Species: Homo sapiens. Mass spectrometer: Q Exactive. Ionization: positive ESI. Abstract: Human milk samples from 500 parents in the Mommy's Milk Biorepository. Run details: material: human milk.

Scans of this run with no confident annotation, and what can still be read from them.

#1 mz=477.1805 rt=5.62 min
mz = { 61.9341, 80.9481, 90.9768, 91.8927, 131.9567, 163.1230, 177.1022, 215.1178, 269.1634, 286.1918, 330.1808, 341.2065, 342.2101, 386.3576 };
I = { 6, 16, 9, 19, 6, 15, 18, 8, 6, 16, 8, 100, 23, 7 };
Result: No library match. Formula candidates: C18H35N2NaO7PS+, score 0.12. Small ions: 163.1230 C10H15N2+.

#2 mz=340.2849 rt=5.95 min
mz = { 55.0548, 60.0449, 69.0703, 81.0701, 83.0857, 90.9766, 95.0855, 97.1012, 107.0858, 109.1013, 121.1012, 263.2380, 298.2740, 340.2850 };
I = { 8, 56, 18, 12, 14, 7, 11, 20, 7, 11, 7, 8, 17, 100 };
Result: Tentative composition C20H38NO3+. This scan alone may not settle the call. Estimated probability 0.89.
Annotated peaks: 340.2850 = precursor; 298.2740 = C18H36NO2+; 263.2380 = C18H31O+; 121.1012 = C9H13+; 109.1013 = C8H13+; 107.0858 = C8H11+; 97.1012 = C7H13+; 95.0855 = C7H11+; 83.0857 = C6H11+; 81.0701 = C6H9+; 69.0703 = C5H9+; 60.0449 = C2H6NO+; 55.0548 = C4H7+

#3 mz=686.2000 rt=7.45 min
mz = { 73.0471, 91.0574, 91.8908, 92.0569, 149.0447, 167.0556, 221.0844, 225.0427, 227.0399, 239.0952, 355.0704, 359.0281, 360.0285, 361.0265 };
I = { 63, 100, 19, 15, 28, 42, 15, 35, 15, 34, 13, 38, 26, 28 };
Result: Reads as siloxane background ion. Estimated probability 0.95.

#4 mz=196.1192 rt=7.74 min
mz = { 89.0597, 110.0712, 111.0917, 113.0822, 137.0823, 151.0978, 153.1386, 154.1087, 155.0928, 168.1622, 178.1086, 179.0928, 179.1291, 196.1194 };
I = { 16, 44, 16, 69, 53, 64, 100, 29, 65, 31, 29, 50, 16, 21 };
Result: Ion formula C8H14N5O+; adduct and structure open. Estimated probability 0.98.
Annotated peaks: 196.1194 = precursor; 179.0928 = C8H11N4O+; 178.1086 = C8H12N5+; 155.0928 = C6H11N4O+; 154.1087 = C6H12N5+; 151.0978 = C7H11N4+; 137.0823 = C6H9N4+; 113.0822 = C4H9N4+; 111.0917 = C6H11N2+; 110.0712 = C5H8N3+
